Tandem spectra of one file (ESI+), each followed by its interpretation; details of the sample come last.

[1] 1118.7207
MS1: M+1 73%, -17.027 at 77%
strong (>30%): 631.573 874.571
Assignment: Best ion formula, uncertain: C60H96N9O11+. This ion alone may not settle the call. Estimated probability 0.54. Eluted at 16.2 min. CE 35.

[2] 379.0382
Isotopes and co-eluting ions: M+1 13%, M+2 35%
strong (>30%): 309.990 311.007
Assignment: Reads as inorganic or metal-containing ion. This scan alone may not settle the call. Estimated probability 0.78. Eluted at 16.2 min. CE 35.

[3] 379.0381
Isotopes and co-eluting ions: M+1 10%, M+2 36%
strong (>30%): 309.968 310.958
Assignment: Reads as inorganic or metal-containing ion. This scan alone may not settle the call. Estimated probability 0.78. Eluted at 16.2 min. CE 35.

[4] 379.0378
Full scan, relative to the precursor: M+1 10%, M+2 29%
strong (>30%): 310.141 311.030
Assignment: Reads as inorganic or metal-containing ion. This scan alone may not settle the call. Estimated probability 0.78. Eluted at 16.3 min. CE 35.

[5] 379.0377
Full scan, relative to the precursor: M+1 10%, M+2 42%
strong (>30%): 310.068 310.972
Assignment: Reads as inorganic or metal-containing ion. This scan alone may not settle the call. Estimated probability 0.78. Eluted at 16.3 min. CE 35.

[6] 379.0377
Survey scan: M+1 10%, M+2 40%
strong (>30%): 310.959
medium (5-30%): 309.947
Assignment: Reads as inorganic or metal-containing ion. This scan alone may not settle the call. Estimated probability 0.78. Eluted at 16.3 min. CE 35.

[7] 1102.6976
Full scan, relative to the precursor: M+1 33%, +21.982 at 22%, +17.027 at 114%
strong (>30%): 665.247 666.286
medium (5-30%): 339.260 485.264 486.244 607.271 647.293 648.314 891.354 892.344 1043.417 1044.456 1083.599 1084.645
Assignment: [M+H]+ of C60H92N8O11; a weak lead is Aureobasidin A, CCC(C)C1NC(=O)C2CCCN2C(=O)C(Cc2ccccc2)N(C)C(=O)C(Cc2ccccc2)NC(=O)C(C(C)C)N(C)C(=O)C(C(C)CC)OC(=O)C(C(C)(C)O)N(C)C(=O)C(CC(C)C)NC(=O)C(C(C)C)N(C)C1=O or something close to it. The selected precursor is its M+1 isotope peak. Estimated probability 0.52. Eluted at 16.3 min. CE 35.

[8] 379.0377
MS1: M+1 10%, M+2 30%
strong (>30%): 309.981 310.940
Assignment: Reads as inorganic or metal-containing ion. This scan alone may not settle the call. Estimated probability 0.78. Eluted at 16.4 min. CE 35.

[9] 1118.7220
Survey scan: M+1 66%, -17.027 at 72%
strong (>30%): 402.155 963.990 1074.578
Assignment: Best ion formula, uncertain: C60H96N9O11+. This ion alone may not settle the call. Some main peaks are unassigned, so the spectrum may be mixed. Eluted at 16.4 min. CE 35.

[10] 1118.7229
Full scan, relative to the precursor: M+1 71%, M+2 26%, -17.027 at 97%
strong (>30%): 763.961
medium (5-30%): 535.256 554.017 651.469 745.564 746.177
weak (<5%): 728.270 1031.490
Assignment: Best ion formula, uncertain: C60H96N9O11+. This ion alone may not settle the call. Some main peaks are unassigned, so the spectrum may be mixed. Eluted at 16.5 min. CE 35.

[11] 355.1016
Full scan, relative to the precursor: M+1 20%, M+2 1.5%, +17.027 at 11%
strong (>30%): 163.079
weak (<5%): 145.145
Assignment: Ion formula C16H19O9+; adduct and structure open. This scan alone may not settle the call. Some main peaks are unassigned, so the spectrum may be mixed. Eluted at 16.6 min. CE 35.

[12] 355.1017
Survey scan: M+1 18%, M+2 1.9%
strong (>30%): 163.059 [C6H11O5+]
weak (<5%): 145.136
Assignment: Likely Chlorogenic Acid, O=C(C=Cc1ccc(O)c(O)c1)OC1CC(O)(C(=O)O)CC(O)C1O or a close isomer (C16H18O9, [M+H]+). This scan alone may not settle the call. Estimated probability 0.81. Eluted at 16.6 min. CE 35.
Chance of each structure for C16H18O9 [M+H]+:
  Chlorogenic Acid, O=C(C=Cc1ccc(O)c(O)c1)OC1CC(O)(C(=O)O)CC(O)C1O, p=0.43
  Cryptochlorogenic acid, O=C(C=Cc1ccc(O)c(O)c1)OC1C(O)CC(O)(C(=O)O)CC1O, p=0.10
  1-Caffeoylquinic acid, O=C(C=Cc1ccc(O)c(O)c1)OC1(C(=O)O)CC(O)C(O)C(O)C1, p=0.08
  O=C(C=Cc1ccc(O)c(O)c1)OC1CC(O)C(C(=O)O)C(O)C1O, p=0.03
  O=C(C=Cc1ccc(O)c(O)c1)OC(=O)C1(O)CC(O)C(O)C(O)C1, p=0.03
  something else, p=0.33

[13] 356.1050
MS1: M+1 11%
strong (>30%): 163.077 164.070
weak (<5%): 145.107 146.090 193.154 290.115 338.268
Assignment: Best ion formula, uncertain: C16H19O9+. The selected precursor is its M+1 isotope peak. Eluted at 16.6 min. CE 35.

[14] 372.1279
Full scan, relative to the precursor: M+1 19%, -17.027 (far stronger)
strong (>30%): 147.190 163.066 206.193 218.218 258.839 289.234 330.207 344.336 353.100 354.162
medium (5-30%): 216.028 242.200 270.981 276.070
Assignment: Ion formula C16H22NO9+; adduct and structure open. This ion alone may not settle the call. Some main peaks are unassigned, so the spectrum may be mixed. Eluted at 16.6 min. CE 35.

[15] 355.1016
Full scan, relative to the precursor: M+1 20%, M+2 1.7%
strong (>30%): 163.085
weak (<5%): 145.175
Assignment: Ion formula C16H19O9+; adduct and structure open. This scan alone may not settle the call. Some main peaks are unassigned, so the spectrum may be mixed. Eluted at 16.6 min. CE 35.

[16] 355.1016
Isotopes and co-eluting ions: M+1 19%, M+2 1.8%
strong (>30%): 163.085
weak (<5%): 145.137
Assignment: Ion formula C16H19O9+; adduct and structure open. This scan alone may not settle the call. Some main peaks are unassigned, so the spectrum may be mixed. Eluted at 16.7 min. CE 35.

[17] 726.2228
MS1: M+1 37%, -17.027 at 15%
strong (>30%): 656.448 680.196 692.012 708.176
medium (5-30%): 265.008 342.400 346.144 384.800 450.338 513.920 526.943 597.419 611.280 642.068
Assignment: Ion formula C32H40NO18+; adduct and structure open. This ion alone may not settle the call. Some main peaks are unassigned, so the spectrum may be mixed. Eluted at 16.7 min. CE 35.

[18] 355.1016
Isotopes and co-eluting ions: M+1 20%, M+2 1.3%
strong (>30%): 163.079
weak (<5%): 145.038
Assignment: Ion formula C16H19O9+; adduct and structure open. This scan alone may not settle the call. Some main peaks are unassigned, so the spectrum may be mixed. Eluted at 16.7 min. CE 35.

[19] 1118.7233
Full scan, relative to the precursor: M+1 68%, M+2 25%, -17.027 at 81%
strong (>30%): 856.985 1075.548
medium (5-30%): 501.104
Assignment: Best ion formula, uncertain: C60H96N9O11+. This ion alone may not settle the call. Some main peaks are unassigned, so the spectrum may be mixed. Eluted at 16.9 min. CE 35.

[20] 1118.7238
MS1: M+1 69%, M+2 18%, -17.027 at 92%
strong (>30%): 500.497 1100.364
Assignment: Best ion formula, uncertain: C60H96N9O11+. This ion alone may not settle the call. Some main peaks are unassigned, so the spectrum may be mixed. Eluted at 17.0 min. CE 35.

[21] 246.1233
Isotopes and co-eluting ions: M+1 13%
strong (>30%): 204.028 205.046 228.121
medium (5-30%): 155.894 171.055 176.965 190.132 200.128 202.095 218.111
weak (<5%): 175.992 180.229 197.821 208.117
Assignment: Best ion formula, uncertain: C13H16N3O2+. This scan alone may not settle the call. Some main peaks are unassigned, so the spectrum may be mixed. Eluted at 17.0 min. CE 35.

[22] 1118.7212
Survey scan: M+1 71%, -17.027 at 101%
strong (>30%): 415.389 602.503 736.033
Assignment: Best ion formula, uncertain: C60H96N9O11+. This ion alone may not settle the call. Some main peaks are unassigned, so the spectrum may be mixed. Eluted at 17.1 min. CE 35.

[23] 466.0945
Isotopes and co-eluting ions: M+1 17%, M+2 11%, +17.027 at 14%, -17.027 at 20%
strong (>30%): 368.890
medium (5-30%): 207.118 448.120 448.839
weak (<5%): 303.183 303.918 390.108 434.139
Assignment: Reads as inorganic or metal-containing ion. This scan alone may not settle the call. Estimated probability 0.78. Eluted at 17.2 min. CE 35.

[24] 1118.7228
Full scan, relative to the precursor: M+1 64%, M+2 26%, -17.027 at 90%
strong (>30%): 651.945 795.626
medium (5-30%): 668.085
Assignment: Best ion formula, uncertain: C60H96N9O11+. This ion alone may not settle the call. Some main peaks are unassigned, so the spectrum may be mixed. Eluted at 17.4 min. CE 35.

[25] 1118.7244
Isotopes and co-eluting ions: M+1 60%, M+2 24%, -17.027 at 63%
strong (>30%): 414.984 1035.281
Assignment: Best ion formula, uncertain: C60H96N9O11+. This ion alone may not settle the call. Some main peaks are unassigned, so the spectrum may be mixed. Eluted at 17.5 min. CE 35.

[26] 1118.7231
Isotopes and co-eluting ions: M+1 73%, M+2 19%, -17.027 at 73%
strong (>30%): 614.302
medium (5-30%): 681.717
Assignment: Best ion formula, uncertain: C60H96N9O11+. This ion alone may not settle the call. Some main peaks are unassigned, so the spectrum may be mixed. Eluted at 17.5 min. CE 35.

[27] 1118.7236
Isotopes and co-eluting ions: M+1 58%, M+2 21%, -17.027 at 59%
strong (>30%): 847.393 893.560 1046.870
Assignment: [M+NH4]+ of C60H92N8O11; a weak lead is Aureobasidin A, CCC(C)C1NC(=O)C2CCCN2C(=O)C(Cc2ccccc2)N(C)C(=O)C(Cc2ccccc2)NC(=O)C(C(C)C)N(C)C(=O)C(C(C)CC)OC(=O)C(C(C)(C)O)N(C)C(=O)C(CC(C)C)NC(=O)C(C(C)C)N(C)C1=O or something close to it. This ion alone may not settle the call. Estimated probability 0.51. Eluted at 17.5 min. CE 35.

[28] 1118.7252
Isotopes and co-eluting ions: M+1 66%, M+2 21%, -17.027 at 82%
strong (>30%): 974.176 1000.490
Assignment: Best ion formula, uncertain: C60H96N9O11+. This ion alone may not settle the call. Some main peaks are unassigned, so the spectrum may be mixed. Eluted at 17.6 min. CE 35.

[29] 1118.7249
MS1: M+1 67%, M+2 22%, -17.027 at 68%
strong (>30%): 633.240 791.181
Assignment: Best ion formula, uncertain: C60H96N9O11+. This ion alone may not settle the call. Estimated probability 0.72. Eluted at 17.6 min. CE 35.

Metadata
Organism listed for the study: Brassica oleracea var. capitata
Acquired on: LTQ-FT (Thermo Fisher Scientific)
Sample metadata: cultivar: Teruyoshi; tissue: leaf; organism: Brassica oleracea var. capitata
Project: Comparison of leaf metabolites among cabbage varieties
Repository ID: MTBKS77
